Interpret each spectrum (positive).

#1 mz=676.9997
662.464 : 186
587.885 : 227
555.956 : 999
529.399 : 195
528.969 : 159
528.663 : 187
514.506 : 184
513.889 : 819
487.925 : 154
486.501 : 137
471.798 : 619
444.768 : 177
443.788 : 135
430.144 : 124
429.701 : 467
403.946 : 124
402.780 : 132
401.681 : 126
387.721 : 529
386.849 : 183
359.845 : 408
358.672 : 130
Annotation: Likely inorganic or metal-containing ion. Elutes at 40.4 min.

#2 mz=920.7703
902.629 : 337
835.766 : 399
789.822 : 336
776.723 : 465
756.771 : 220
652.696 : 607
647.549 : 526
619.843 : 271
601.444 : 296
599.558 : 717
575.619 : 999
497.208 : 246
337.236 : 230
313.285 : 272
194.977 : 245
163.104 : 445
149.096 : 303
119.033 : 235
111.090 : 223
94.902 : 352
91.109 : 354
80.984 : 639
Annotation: Tentative composition C59H102NO6+. Elutes at 40.4 min.

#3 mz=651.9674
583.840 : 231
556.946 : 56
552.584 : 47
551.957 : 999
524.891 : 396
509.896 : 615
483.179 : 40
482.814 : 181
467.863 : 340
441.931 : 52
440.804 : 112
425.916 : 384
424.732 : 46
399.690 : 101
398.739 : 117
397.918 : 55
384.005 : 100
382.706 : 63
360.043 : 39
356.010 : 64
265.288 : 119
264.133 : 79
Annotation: Likely inorganic or metal-containing ion. Elutes at 40.4 min.

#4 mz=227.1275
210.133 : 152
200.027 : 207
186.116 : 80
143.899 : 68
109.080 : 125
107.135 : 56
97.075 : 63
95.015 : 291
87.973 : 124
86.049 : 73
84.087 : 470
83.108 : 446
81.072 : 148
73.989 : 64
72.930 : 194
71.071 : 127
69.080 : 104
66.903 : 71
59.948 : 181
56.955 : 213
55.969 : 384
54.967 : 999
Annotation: Tentative composition C12H19O4+. A better scan would help confirm this. Some main peaks are unassigned, so the spectrum may be mixed. Elutes at 40.4 min.

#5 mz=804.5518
745.513 : 409
622.391 : 35
621.480 : 999
607.514 : 61
599.455 : 108
551.392 : 22
548.379 : 31
313.198 : 41 <C15H30NaO5+>
185.033 : 29
184.091 : 163
146.979 : 135
95.040 : 22
86.014 : 130
Annotation: Tentative composition C44H80NNaO8P+. Elutes at 40.5 min.

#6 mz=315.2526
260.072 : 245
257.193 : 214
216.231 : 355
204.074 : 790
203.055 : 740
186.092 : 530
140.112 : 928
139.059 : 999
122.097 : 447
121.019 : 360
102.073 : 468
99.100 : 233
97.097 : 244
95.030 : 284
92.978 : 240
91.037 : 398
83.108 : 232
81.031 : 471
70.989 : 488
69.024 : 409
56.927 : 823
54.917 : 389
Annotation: Ion formula C18H35O4+; adduct and structure open. A better scan would help confirm this. Some main peaks are unassigned, so the spectrum may be mixed. Elutes at 40.5 min.

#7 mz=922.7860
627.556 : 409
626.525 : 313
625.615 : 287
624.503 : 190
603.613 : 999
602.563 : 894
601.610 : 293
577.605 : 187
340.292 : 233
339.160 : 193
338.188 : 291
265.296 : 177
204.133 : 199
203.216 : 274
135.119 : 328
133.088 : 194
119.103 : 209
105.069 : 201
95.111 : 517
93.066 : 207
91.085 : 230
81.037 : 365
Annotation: Ion formula C59H104NO6+; adduct and structure open. Elutes at 40.5 min.

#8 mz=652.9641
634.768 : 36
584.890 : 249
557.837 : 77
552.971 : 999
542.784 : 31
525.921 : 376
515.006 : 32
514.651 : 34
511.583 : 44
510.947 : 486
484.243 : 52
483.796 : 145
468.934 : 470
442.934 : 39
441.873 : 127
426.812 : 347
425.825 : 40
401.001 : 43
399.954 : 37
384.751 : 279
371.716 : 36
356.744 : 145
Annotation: Likely inorganic or metal-containing ion. Elutes at 40.5 min.

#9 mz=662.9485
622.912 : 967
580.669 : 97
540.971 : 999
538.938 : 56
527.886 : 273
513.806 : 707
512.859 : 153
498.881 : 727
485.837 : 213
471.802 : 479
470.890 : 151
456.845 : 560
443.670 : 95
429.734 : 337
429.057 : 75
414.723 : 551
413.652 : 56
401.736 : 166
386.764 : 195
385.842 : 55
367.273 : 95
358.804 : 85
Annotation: Likely inorganic or metal-containing ion. Elutes at 40.5 min.

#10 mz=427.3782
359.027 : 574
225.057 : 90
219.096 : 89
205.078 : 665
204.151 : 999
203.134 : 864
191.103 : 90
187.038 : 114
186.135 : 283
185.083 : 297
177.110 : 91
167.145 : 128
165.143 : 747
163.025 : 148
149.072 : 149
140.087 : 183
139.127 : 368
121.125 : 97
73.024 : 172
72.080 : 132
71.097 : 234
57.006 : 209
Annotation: Tentative composition C26H51O4+. Some main peaks are unassigned, so the spectrum may be mixed. Elutes at 40.5 min.

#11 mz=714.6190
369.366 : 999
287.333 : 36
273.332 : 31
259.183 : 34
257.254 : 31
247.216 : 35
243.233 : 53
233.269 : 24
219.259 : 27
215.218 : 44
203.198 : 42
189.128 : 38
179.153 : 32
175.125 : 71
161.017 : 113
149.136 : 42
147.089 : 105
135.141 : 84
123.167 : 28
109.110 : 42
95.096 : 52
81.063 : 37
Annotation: Tentative composition C49H80NO2+. A better scan would help confirm this. Some main peaks are unassigned, so the spectrum may be mixed. Elutes at 40.5 min.

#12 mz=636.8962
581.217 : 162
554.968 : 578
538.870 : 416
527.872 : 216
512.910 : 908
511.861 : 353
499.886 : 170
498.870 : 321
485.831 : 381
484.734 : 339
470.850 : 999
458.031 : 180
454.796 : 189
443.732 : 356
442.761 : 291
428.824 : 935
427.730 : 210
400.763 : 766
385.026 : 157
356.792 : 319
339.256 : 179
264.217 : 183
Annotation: Likely inorganic or metal-containing ion. Elutes at 40.5 min.

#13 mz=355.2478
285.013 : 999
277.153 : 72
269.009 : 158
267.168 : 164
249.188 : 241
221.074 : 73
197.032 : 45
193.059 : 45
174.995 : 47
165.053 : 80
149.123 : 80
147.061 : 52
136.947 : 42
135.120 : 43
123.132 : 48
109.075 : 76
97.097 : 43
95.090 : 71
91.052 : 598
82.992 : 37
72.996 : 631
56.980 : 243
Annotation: Likely siloxane background ion. A better scan would help confirm this. Elutes at 40.5 min.

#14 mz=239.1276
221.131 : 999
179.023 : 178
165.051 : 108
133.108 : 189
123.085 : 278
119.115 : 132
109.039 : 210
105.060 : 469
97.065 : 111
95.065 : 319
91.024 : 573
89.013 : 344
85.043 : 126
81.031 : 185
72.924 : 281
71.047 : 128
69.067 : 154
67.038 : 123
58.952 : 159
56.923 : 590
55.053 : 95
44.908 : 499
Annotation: No confident formula. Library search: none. Elutes at 40.5 min.

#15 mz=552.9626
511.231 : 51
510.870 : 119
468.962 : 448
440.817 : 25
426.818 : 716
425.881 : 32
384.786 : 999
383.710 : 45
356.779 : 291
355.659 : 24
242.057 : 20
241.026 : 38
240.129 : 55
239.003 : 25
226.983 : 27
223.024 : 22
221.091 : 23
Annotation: Likely inorganic or metal-containing ion. Elutes at 40.5 min.

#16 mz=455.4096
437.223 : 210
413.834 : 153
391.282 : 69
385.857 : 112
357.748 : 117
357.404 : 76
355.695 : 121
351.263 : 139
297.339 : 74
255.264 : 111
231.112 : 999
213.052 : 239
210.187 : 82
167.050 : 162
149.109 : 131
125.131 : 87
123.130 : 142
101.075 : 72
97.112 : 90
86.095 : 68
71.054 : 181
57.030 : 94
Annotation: Tentative composition C28H55O4+. A better scan would help confirm this. Some main peaks are unassigned, so the spectrum may be mixed. Elutes at 40.5 min.

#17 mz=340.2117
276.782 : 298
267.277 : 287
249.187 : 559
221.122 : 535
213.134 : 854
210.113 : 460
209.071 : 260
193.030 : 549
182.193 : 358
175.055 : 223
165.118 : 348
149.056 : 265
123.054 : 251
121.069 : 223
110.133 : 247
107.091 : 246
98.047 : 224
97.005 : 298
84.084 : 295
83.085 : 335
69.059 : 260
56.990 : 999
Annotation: Tentative composition C18H30NO5+. Elutes at 40.5 min.

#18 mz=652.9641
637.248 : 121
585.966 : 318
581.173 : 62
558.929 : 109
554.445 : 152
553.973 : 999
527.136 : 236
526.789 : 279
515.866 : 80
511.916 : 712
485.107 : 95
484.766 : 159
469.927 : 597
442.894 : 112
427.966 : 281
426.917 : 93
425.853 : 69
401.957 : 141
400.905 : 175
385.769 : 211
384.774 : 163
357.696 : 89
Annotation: Likely inorganic or metal-containing ion. Elutes at 40.5 min.

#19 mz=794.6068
605.579 : 35
577.587 : 220
551.582 : 247
549.546 : 365
523.521 : 267 <C38H67+>
521.490 : 999 <C34H65O3+>
495.464 : 482
493.443 : 83
265.309 : 41
239.246 : 50
211.192 : 38
184.078 : 574
183.234 : 27
135.078 : 29
123.136 : 44
121.047 : 23
109.148 : 86
97.083 : 49
95.045 : 112
83.044 : 58
81.033 : 74 <C5H5O+>
71.001 : 47
Annotation: Likely the lipid PC O-38:5 (C46H84NO7P, [M+H]+). Elutes at 40.5 min.

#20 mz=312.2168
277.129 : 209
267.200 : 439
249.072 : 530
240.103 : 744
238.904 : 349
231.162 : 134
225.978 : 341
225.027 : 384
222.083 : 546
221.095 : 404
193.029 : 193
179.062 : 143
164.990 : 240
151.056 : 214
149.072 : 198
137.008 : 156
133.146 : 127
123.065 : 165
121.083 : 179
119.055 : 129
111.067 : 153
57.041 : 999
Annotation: Tentative composition C17H30NO4+. Some main peaks are unassigned, so the spectrum may be mixed. Elutes at 40.5 min.

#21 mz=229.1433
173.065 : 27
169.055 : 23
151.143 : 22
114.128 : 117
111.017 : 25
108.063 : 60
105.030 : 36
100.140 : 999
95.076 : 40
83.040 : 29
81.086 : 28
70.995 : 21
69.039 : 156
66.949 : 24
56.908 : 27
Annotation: Tentative composition C12H21O4+. Another ion of the same compound would help confirm this. Some main peaks are unassigned, so the spectrum may be mixed. Elutes at 40.5 min.

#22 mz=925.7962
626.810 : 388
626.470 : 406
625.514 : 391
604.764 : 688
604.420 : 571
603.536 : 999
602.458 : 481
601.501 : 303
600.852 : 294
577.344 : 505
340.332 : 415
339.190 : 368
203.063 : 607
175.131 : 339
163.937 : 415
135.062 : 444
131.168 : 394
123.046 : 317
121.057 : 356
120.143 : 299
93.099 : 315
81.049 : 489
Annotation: Tentative composition C58H105N2O6+. Another ion of the same compound would help confirm this. Elutes at 40.5 min.

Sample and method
Species: Homo sapiens
Acquired on: Orbitrap Eclipse
Preparation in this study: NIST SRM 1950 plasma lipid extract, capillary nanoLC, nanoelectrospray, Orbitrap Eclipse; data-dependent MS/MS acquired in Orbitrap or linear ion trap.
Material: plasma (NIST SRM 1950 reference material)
Method: MS/MS in quadrupole linear ion trap
Dataset: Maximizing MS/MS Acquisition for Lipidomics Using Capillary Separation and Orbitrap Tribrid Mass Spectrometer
Keywords: lipidomics, nanoLC, tribrid instrument
Accession: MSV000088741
